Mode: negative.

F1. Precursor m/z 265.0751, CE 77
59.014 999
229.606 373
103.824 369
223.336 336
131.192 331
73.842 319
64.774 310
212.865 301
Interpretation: Tentative composition C10H17O6S-. This scan alone may not settle the call. Much of the strong signal is not assigned to this ion. RT = 15.7 min

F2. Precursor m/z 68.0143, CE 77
68.014 999 C3H2NO- (precursor)
50.004 502 C3N- (H2O lost)
57.040 89
44.438 89
51.088 88
Interpretation: Ion C3H2NO-, likely [M-H]- of C3H3NO; structure open. RT = 15.7 min

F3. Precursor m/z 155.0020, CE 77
76.971 999 CHO2S- (C2H6O3 lost)
40.495 429
Interpretation: Tentative composition C3H7O5S-. This scan alone may not settle the call. RT = 15.7 min

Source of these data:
Species: Escherichia coli
Mass spectrometer: Thermo Orbitrap Exploris 240
Run details: material: bacterial cell pellet; time: 4 h; dose: 4x MIC; strain: clinical isolate
Dataset: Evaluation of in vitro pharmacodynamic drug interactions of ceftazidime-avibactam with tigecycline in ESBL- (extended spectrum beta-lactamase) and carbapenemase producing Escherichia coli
